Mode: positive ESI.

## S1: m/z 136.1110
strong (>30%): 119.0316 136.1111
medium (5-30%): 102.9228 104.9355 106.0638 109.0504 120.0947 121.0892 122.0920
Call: Best ion formula, uncertain: C9H14N+. This scan alone may not settle the call. Retention 17 s.

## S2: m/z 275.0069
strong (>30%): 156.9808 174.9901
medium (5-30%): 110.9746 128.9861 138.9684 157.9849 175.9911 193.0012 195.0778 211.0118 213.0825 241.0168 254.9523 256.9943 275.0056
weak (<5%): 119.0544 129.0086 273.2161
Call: Reads as metal adduct ion. Estimated probability 0.84. Retention 25 s.

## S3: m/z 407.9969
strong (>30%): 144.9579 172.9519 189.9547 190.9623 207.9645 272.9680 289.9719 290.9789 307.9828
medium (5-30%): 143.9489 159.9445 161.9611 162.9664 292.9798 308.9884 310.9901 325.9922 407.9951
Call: Reads as inorganic or metal-containing ion. Estimated probability 0.80. Retention 26 s.

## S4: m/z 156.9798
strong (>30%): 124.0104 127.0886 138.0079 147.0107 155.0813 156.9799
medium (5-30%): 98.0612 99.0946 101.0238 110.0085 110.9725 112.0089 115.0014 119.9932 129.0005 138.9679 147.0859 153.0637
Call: Precursor loses H2O to 138.9679, CH2O2 to 110.9725. Formula: undetermined. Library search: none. Retention 30 s.

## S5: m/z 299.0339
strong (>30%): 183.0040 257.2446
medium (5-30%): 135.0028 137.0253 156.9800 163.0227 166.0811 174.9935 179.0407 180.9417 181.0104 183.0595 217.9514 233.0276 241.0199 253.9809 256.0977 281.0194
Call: Precursor loses H2O to 281.0194. Formula: undetermined. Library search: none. Retention 31 s.

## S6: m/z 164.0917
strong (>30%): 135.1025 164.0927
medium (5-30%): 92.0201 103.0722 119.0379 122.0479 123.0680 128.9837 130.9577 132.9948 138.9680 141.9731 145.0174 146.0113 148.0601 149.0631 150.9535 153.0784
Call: Best ion formula, uncertain: C7H10N5+. This scan alone may not settle the call. Much of the strong signal is not assigned to this ion. Retention 36 s.

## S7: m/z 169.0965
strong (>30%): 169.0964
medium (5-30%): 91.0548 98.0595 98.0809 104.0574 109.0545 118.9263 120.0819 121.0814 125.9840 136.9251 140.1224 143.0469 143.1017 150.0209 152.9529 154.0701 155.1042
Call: Best ion formula, uncertain: C8H13N2O2+. This scan alone may not settle the call. Retention 42 s.

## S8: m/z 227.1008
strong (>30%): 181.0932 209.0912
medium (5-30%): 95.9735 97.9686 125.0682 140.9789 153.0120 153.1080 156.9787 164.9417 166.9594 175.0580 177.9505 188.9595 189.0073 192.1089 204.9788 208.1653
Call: Best ion formula, uncertain: C10H15N2O4+. This scan alone may not settle the call. Much of the strong signal is not assigned to this ion. Retention 48 s.

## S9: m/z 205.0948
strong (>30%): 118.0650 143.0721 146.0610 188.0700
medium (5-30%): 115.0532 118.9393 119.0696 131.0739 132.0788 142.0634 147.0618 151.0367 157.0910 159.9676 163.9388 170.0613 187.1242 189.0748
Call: Precursor loses CH4S to 157.0910. Formula: undetermined. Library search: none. Retention 75 s.

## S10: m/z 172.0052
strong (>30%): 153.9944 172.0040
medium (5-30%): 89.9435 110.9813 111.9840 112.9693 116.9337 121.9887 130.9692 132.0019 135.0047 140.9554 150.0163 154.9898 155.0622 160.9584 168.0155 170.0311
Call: Best ion formula, uncertain: C6H6NO3S+. This scan alone may not settle the call. Retention 112 s.

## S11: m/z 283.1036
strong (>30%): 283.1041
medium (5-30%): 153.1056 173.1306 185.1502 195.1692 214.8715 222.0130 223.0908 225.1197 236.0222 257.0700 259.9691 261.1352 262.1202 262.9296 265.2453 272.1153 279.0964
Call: Ion formula C14H16N2NaO3+; adduct and structure open. Another ion of the same compound would help confirm this. Much of the strong signal is not assigned to this ion. Retention 120 s.

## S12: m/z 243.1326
strong (>30%): 132.1010 [C6H14NO2+ (C5H5NO2 lost)] 197.1273 [C10H17N2O2+ (CH2O2 lost)] 198.1313 243.1324 [C11H19N2O4+ precursor]
medium (5-30%): 102.9814 113.0709 [C5H9N2O+ (C6H10O3 lost)] 116.9122 138.9306 141.0673 [C6H9N2O2+ (C5H10O2 lost)] 159.0477 167.0161 167.0881 169.1395 171.0316 183.1006 [C10H15O3+ (CH4N2O lost)] 205.1642 216.8716 218.9663
Call: Ion C11H19N2O4+, likely [M+H]+ of C11H18N2O4; structure open. This scan alone may not settle the call. Estimated probability 0.88. Retention 176 s.
Chance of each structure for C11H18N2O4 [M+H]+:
  Pyroglutamylleucine, CC(C)CC(NC(=O)C1CCC(=O)N1)C(=O)O: 34%
  PyroglutamylIsoleucine, CCC(C)C(NC(=O)C1CCC(=O)N1)C(=O)O: 5%
  2-[(5-oxopyrrolidine-2-carbonyl)amino]hexanoic acid, CCCCC(NC(=O)C1CCC(=O)N1)C(=O)O: 3%
  other: 58%

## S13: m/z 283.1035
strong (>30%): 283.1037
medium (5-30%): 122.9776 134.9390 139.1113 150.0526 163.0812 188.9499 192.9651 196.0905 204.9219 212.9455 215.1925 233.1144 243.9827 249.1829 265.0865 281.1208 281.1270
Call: Best ion formula, uncertain: C14H16N2NaO3+. Another ion of the same compound would help confirm this. Much of the strong signal is not assigned to this ion. Retention 183 s.

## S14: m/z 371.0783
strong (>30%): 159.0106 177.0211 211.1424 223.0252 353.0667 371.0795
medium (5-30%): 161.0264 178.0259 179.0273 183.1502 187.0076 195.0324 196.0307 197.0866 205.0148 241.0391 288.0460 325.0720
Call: Precursor loses H2O to 353.0667, CH2O2 to 325.0720. Formula: undetermined. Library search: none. Retention 187 s.

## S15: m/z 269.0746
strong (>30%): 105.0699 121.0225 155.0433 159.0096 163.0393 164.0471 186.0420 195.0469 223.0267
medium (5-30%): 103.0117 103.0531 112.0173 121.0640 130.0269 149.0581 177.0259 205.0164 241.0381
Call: Reads as calcium adduct ion (CaC11H19NO2S+). Estimated probability 0.57. Retention 188 s.

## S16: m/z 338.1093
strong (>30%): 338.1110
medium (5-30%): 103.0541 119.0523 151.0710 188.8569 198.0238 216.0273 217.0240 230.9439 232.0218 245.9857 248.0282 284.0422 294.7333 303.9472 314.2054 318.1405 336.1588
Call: Best ion formula, uncertain: C16H17N3NaO4+. Another ion of the same compound would help confirm this. Retention 222 s.

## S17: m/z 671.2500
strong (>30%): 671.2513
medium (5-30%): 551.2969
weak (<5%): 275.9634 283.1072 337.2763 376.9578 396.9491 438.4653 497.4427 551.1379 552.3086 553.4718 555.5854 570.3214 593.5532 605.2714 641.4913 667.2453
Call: Formula: undetermined. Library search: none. Retention 223 s.

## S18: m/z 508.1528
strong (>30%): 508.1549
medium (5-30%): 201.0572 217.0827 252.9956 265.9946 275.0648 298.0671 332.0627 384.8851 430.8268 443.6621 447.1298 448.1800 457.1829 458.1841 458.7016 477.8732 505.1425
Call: Formula candidates: C24H25F3N3O4S+ 0.39. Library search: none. Retention 244 s.

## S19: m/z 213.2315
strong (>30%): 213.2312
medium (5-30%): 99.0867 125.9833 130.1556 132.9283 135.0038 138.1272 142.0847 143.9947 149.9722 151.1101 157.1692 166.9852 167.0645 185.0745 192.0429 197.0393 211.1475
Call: Precursor loses C4H8 to 157.1692. Fragments with one fitting formula: 157.1692 C9H21N2+. Formula: undetermined. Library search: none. Retention 339 s.

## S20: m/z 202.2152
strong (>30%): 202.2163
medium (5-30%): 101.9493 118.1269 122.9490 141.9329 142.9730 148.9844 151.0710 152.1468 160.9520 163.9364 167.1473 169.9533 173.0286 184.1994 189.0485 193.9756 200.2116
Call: Best ion formula, uncertain: C12H28NO+. This scan alone may not settle the call. Retention 355 s.

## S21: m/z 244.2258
strong (>30%): 226.2154 [C14H28NO+ (H2O lost)] 244.2267 [C14H30NO2+ precursor]
medium (5-30%): 163.1483 [C12H19+ (C2H11NO2 lost)] 203.9716 226.1800 227.2191
weak (<5%): 98.0613 [C5H8NO+ (C9H22O lost)] 100.0772 111.0757 118.0858 135.1218 154.0775 185.0664 189.0568 198.2184 209.1528 220.0515 234.1154
Call: Ion formula C14H30NO2+; adduct and structure open. This scan alone may not settle the call. Estimated probability 0.90. Retention 366 s.

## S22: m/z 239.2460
strong (>30%): 157.1692 [C9H21N2+ (C6H10 lost)] 239.2480 [C15H31N2+ precursor]
medium (5-30%): 127.1080 142.9638 157.1934 [C11H25+ (C4H6N2 lost)] 177.0095 190.9689 197.0925 227.1010
weak (<5%): 97.1019 [C7H13+ (C8H18N2 lost)] 158.1730 162.9644 169.0697 177.1207 205.1016 222.1823 236.8732 237.1445
Call: Ion C15H31N2+, likely [M+H]+ of C15H30N2; structure open. Class: Organonitrogen compounds. This scan alone may not settle the call. Estimated probability 0.79. Retention 374 s.
Chance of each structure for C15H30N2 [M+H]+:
  CCCCN(C=NC1CCCCC1)CCCC (in silico): 16%
  other: 84%

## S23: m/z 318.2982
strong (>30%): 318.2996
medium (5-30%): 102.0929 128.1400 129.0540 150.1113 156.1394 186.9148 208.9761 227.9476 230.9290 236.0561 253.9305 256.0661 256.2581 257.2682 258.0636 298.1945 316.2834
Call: Best ion formula, uncertain: C18H40NO3+. This scan alone may not settle the call. Retention 429 s.

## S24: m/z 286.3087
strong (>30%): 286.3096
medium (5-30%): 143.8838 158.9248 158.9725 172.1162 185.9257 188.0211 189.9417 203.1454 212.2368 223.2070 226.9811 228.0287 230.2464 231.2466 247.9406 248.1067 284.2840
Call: Best ion formula, uncertain: C18H40NO+. This scan alone may not settle the call. Retention 484 s.

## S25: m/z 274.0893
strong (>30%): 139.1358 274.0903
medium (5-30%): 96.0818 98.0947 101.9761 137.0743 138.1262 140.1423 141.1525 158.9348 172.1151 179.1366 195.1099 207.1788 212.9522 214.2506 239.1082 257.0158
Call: Fragments with one fitting formula: 98.0947 C6H12N+, 96.0818 C6H10N+. Formula: undetermined. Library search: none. Retention 494 s.

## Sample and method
Source given for the study: mixed oral bacterial isolates
Acquired on: maXis
Material: biofilm extract
Data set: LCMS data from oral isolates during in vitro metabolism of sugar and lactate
